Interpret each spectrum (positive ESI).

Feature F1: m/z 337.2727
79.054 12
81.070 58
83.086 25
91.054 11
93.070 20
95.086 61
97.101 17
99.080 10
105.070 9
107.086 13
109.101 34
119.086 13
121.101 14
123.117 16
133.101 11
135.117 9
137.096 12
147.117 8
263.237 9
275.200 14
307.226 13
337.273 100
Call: Ion formula probably C21H37O3+. RT = 5.2 min.
Peaks:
337.273 = C21H37O3+ precursor
307.226 = C19H31O3+ loss of C2H6
275.200 = C18H27O2+ loss of C3H10O
263.237 = C18H31O+ loss of C3H6O2
147.117 = C11H15+
137.096 = C9H13O+
135.117 = C10H15+
133.101 = C10H13+
123.117 = C9H15+
121.101 = C9H13+
119.086 = C9H11+
109.101 = C8H13+
107.086 = C8H11+
105.070 = C8H9+
99.080 = C6H11O+
97.101 = C7H13+
95.086 = C7H11+
93.070 = C7H9+
91.054 = C7H7+
83.086 = C6H11+
81.070 = C6H9+
79.054 = C6H7+

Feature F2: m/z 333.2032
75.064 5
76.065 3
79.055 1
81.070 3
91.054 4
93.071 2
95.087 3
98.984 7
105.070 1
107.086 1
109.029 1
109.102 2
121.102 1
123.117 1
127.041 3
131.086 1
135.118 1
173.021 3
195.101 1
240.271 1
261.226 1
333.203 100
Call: Ion formula probably C18H30NaO4+. RT = 5.1 min.
Peaks:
333.203 = C18H30NaO4+ precursor
195.101 = C11H15O3+
135.118 = C10H15+
131.086 = C10H11+
123.117 = C9H15+
109.029 = C6H5O2+
107.086 = C8H11+
105.070 = C8H9+
95.087 = C7H11+
93.071 = C7H9+
91.054 = C7H7+
81.070 = C6H9+
79.055 = C6H7+

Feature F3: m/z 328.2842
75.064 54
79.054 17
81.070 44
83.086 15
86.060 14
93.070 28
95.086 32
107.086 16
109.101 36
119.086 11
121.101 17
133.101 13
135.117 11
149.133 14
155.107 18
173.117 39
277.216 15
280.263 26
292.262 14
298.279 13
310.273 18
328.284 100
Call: Ion formula C19H38NO3+; adduct and structure open. A better scan would help confirm this. RT = 4.9 min.
Peaks:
328.284 = C19H38NO3+ precursor
310.273 = C19H36NO2+ loss of H2O
292.262 = C19H34NO+ loss of 2 H2O
280.263 = C18H34NO+ loss of CH4O2
173.117 = C9H17O3+
155.107 = C9H15O2+
149.133 = C11H17+
135.117 = C10H15+
133.101 = C10H13+
121.101 = C9H13+
119.086 = C9H11+
109.101 = C8H13+
107.086 = C8H11+
95.086 = C7H11+
93.070 = C7H9+
86.060 = C4H8NO+
83.086 = C6H11+
81.070 = C6H9+
79.054 = C6H7+

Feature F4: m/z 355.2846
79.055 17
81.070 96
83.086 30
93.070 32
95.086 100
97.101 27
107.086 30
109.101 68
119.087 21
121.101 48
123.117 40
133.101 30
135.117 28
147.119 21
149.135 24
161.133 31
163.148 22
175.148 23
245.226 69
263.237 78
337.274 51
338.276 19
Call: Ion C21H39O4+, likely [M+H]+ of C21H38O4; structure open. RT = 5.0 min.
Peaks:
337.274 = C21H37O3+ loss of H2O
263.237 = C18H31O+ loss of C3H8O3
245.226 = C18H29+
175.148 = C13H19+
163.148 = C12H19+
161.133 = C12H17+
135.117 = C10H15+
133.101 = C10H13+
123.117 = C9H15+
121.101 = C9H13+
109.101 = C8H13+
107.086 = C8H11+
97.101 = C7H13+
95.086 = C7H11+
93.070 = C7H9+
83.086 = C6H11+
81.070 = C6H9+
79.055 = C6H7+

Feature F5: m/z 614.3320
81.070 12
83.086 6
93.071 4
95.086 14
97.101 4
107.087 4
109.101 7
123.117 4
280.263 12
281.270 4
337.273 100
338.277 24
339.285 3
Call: Tentatively the lipid LPI 18:2 (C27H49O12P, [M+NH4]+). RT = 4.9 min.
Peaks:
337.273 = C21H37O3+
280.263 = C18H34NO+
123.117 = C9H15+
109.101 = C8H13+
97.101 = C7H13+
95.086 = C7H11+
93.071 = C7H9+
83.086 = C6H11+
81.070 = C6H9+

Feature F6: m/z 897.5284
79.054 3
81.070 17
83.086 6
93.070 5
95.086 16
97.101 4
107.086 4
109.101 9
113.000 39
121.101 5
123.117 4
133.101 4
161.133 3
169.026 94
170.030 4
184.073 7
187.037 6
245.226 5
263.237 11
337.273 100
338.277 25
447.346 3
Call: Ion formula probably C44H83O14P2+. This ion alone may not settle the call. RT = 5.3 min.
Peaks:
337.273 = C21H37O3+
263.237 = C18H31O+
245.226 = C18H29+
187.037 = C4H12O6P+
169.026 = C4H10O5P+
121.101 = C9H13+
113.000 = CH6O4P+
109.101 = C8H13+
95.086 = C7H11+
93.070 = C7H9+
83.086 = C6H11+
81.070 = C6H9+

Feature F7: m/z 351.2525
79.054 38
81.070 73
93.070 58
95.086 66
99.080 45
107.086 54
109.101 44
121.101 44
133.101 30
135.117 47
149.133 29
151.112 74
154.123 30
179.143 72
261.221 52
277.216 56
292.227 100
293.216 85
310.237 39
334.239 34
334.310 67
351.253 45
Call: Ion C21H35O4+, likely [M+H]+ of C21H34O4; structure open. RT = 5.1 min.
Peaks:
351.253 = C21H35O4+ precursor
277.216 = C18H29O2+ loss of C3H6O2
261.221 = C18H29O+ loss of C3H6O3
179.143 = C12H19O+
151.112 = C10H15O+
149.133 = C11H17+
135.117 = C10H15+
133.101 = C10H13+
121.101 = C9H13+
109.101 = C8H13+
107.086 = C8H11+
99.080 = C6H11O+
95.086 = C7H11+
93.070 = C7H9+
81.070 = C6H9+
79.054 = C6H7+

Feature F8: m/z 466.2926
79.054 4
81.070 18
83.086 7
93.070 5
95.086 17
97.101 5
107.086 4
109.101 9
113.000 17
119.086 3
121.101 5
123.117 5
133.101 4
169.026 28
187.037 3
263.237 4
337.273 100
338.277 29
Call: Tentatively CCCCCC=CCC=CCCCCCCCC(=O)OCC(O)COP(=O)(O)OC or a related isomer (C22H41O7P, [M+NH4]+). RT = 5.2 min.
Possible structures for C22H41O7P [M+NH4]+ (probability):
CCCCCC=CCC=CCCCCCCCC(=O)OCC(O)COP(=O)(O)OC (0.52)
CCCCCC=CCC=CCCCCCCCC(=O)OC(CO)COP(=O)(O)OC (in silico) (0.04)
other (0.44)
Peaks:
337.273 = C21H37O3+
263.237 = C18H31O+
169.026 = C4H10O5P+
123.117 = C9H15+
121.101 = C9H13+
113.000 = CH6O4P+
109.101 = C8H13+
107.086 = C8H11+
97.101 = C7H13+
95.086 = C7H11+
93.070 = C7H9+
83.086 = C6H11+
81.070 = C6H9+

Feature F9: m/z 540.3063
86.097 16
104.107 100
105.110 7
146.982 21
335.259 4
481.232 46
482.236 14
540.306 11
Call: Ion C26H48NNaO7P+, likely [M+Na]+ of C26H48NO7P; structure open. RT = 4.9 min.
Peaks:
540.306 = C26H48NNaO7P+ precursor
481.232 = C23H39NaO7P+ loss of C3H9N
146.982 = C2H5NaO4P+
104.107 = C5H14NO+
86.097 = C5H12N+

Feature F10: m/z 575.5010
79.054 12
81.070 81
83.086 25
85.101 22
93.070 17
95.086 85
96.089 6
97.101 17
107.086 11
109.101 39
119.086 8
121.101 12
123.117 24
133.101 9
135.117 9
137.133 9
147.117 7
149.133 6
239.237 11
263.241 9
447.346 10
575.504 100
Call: Ion formula probably C37H67O4+. A better scan would help confirm this. RT = 5.0 min.
Peaks:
575.504 = C37H67O4+ precursor
447.346 = C28H47O4+
239.237 = C16H31O+
149.133 = C11H17+
147.117 = C11H15+
137.133 = C10H17+
135.117 = C10H15+
133.101 = C10H13+
123.117 = C9H15+
121.101 = C9H13+
119.086 = C9H11+
109.101 = C8H13+
107.086 = C8H11+
97.101 = C7H13+
95.086 = C7H11+
93.070 = C7H9+
85.101 = C6H13+
83.086 = C6H11+
81.070 = C6H9+
79.054 = C6H7+

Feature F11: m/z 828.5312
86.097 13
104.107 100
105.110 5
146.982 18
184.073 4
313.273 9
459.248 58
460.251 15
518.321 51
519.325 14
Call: Low-mass fragments fit 104.107 C5H14NO+, 86.097 C5H12N+. Often a marker: 104.107 (choline); isomers are possible. No formula scored well. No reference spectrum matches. RT = 5.1 min

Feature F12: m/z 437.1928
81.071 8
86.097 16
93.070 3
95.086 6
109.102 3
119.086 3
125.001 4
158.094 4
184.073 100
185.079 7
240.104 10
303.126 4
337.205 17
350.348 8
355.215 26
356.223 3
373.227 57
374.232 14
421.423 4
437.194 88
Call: Low-mass fragments fit 95.086 C7H11+, 86.097 C5H12N+, 81.071 C6H9+. No formula scored well. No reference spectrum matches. RT = 5.0 min

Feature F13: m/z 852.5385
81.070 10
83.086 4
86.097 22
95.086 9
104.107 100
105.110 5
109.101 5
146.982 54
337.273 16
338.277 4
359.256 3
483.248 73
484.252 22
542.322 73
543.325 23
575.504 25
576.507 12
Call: Ion formula probably C44H80NNaO11P+. A better scan would help confirm this. RT = 5.0 min.
Peaks:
146.982 = C2H5NaO4P+
109.101 = C8H13+
104.107 = C5H14NO+
95.086 = C7H11+
86.097 = C5H12N+
81.070 = C6H9+

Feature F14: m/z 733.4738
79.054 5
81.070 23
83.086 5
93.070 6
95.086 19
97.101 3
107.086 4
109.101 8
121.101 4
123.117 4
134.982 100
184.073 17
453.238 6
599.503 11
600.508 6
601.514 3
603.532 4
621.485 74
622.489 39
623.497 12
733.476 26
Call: Tentatively CCCCCC=CCC=CCCCCCCCC(=O)OCC(COP(=O)(O)OC)OC(=O)CCCCCCCC=CCC=CCCCCC or a related isomer (C40H71O8P, [M+Na]+). A better scan would help confirm this. RT = 5.3 min.
Possible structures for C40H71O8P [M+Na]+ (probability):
CCCCCC=CCC=CCCCCCCCC(=O)OCC(COP(=O)(O)OC)OC(=O)CCCCCCCC=CCC=CCCCCC (0.54)
CCC=CCC=CCC=CCCCCCCCCCC(=O)OC(COC(=O)CCCCCCCC=CCCCCCC)COP(=O)(O)OC (0.03)
other (0.43)
Peaks:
733.476 = C40H71NaO8P+ precursor
184.073 = C9H12O4+•
134.982 = CH5NaO4P+
123.117 = C9H15+
109.101 = C8H13+
107.086 = C8H11+
95.086 = C7H11+
93.070 = C7H9+
83.086 = C6H11+
81.070 = C6H9+
79.054 = C6H7+

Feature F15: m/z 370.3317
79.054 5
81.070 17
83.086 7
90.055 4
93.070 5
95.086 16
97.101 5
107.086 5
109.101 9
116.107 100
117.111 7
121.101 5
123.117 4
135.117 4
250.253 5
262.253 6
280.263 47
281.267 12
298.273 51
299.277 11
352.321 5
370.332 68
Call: Tentatively the lipid Cer 22:1;O2 (C22H43NO3, [M+H]+). RT = 5.2 min.
Peaks:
370.332 = C22H44NO3+ precursor
352.321 = C22H42NO2+ loss of H2O
298.273 = C18H36NO2+ loss of C4H8O
280.263 = C18H34NO+ loss of C4H10O2
250.253 = C17H32N+
135.117 = C10H15+
121.101 = C9H13+
116.107 = C6H14NO+
109.101 = C8H13+
107.086 = C8H11+
97.101 = C7H13+
95.086 = C7H11+
93.070 = C7H9+
83.086 = C6H11+
81.070 = C6H9+
79.054 = C6H7+

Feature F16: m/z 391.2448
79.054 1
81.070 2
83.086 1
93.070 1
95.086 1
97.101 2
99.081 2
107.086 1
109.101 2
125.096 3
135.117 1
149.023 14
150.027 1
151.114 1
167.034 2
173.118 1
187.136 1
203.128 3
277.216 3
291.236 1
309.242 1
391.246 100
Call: Ion formula probably C21H36NaO5+. RT = 5.1 min.
Peaks:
391.246 = C21H36NaO5+ precursor
203.128 = C10H19O4+
173.118 = C9H17O3+
167.034 = C8H7O4+
149.023 = C8H5O3+
135.117 = C10H15+
125.096 = C8H13O+
109.101 = C8H13+
107.086 = C8H11+
99.081 = C6H11O+
97.101 = C7H13+
95.086 = C7H11+
93.070 = C7H9+
83.086 = C6H11+
81.070 = C6H9+
79.054 = C6H7+

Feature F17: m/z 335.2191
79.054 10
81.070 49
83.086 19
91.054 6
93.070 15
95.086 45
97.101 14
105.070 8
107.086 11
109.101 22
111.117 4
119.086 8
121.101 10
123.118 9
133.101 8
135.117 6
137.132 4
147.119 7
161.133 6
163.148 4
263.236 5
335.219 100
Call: Ion C18H32NaO4+, likely [M+Na]+ of C18H32O4; structure open. RT = 5.0 min.
Peaks:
335.219 = C18H32NaO4+ precursor
163.148 = C12H19+
161.133 = C12H17+
137.132 = C10H17+
135.117 = C10H15+
133.101 = C10H13+
121.101 = C9H13+
119.086 = C9H11+
111.117 = C8H15+
109.101 = C8H13+
107.086 = C8H11+
105.070 = C8H9+
97.101 = C7H13+
95.086 = C7H11+
93.070 = C7H9+
91.054 = C7H7+
83.086 = C6H11+
81.070 = C6H9+
79.054 = C6H7+

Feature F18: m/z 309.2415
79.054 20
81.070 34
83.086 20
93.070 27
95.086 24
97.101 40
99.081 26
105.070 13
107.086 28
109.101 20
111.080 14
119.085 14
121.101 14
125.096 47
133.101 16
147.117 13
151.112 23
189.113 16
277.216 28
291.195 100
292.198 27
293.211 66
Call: Ion formula probably C19H33O3+. RT = 5.0 min.
Peaks:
293.211 = C18H29O3+ loss of CH4
277.216 = C18H29O2+ loss of CH4O
151.112 = C10H15O+
147.117 = C11H15+
133.101 = C10H13+
125.096 = C8H13O+
121.101 = C9H13+
119.085 = C9H11+
111.080 = C7H11O+
109.101 = C8H13+
107.086 = C8H11+
105.070 = C8H9+
99.081 = C6H11O+
97.101 = C7H13+
95.086 = C7H11+
93.070 = C7H9+
83.086 = C6H11+
81.070 = C6H9+
79.054 = C6H7+

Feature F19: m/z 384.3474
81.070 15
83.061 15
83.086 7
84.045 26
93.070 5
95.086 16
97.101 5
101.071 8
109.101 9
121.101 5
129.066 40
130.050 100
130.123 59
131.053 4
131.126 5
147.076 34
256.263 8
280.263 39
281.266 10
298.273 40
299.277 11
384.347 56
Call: Ion formula probably C23H46NO3+. A better scan would help confirm this. RT = 5.3 min.
Peaks:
384.347 = C23H46NO3+ precursor
298.273 = C18H36NO2+ loss of C5H10O
280.263 = C18H34NO+
256.263 = C16H34NO+
130.123 = C7H16NO+
130.050 = C5H8NO3+
121.101 = C9H13+
109.101 = C8H13+
97.101 = C7H13+
95.086 = C7H11+
93.070 = C7H9+
84.045 = C4H6NO+
83.086 = C6H11+
81.070 = C6H9+

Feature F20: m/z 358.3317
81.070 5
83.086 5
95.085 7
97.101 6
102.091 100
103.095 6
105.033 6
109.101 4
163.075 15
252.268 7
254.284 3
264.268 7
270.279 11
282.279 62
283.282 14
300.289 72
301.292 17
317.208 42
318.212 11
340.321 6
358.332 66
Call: Ion C21H44NO3+, likely [M+H]+ of C21H43NO3; structure open. RT = 5.3 min.
Peaks:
358.332 = C21H44NO3+ precursor
340.321 = C21H42NO2+ loss of H2O
300.289 = C18H38NO2+ loss of C3H6O
282.279 = C18H36NO+ loss of C3H8O2
270.279 = C17H36NO+ loss of C4H8O2
264.268 = C18H34N+ loss of C3H10O3
252.268 = C17H34N+
109.101 = C8H13+
102.091 = C5H12NO+
97.101 = C7H13+
95.085 = C7H11+
83.086 = C6H11+
81.070 = C6H9+

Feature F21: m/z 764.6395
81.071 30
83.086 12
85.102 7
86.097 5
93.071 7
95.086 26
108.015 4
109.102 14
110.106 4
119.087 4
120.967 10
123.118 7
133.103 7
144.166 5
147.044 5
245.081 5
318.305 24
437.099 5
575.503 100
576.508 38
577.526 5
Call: Low-mass fragments fit 109.102 C8H13+, 95.086 C7H11+, 93.071 C7H9+, 85.102 C6H13+, 83.086 C6H11+, 81.071 C6H9+. No formula scored well. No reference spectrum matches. RT = 4.9 min

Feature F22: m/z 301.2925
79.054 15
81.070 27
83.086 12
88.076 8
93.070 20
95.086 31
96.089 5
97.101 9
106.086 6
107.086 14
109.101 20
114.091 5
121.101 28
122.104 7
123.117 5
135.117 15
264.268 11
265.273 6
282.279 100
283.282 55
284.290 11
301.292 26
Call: Ion C18H38NO2+, likely [M+H]+ of C18H37NO2; structure open. What was isolated is the M+1 isotope of that ion. RT = 4.9 min

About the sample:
Sample origin: Zea mays with Bacillus subtilis
MS platform: Q-Exactive
Preparation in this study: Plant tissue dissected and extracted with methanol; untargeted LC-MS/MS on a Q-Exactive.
Sample: material: corn plant tissue; treatment: Bacillus subtilis inoculation; extract: methanol
Title: Corn-Bacillus Interaction V
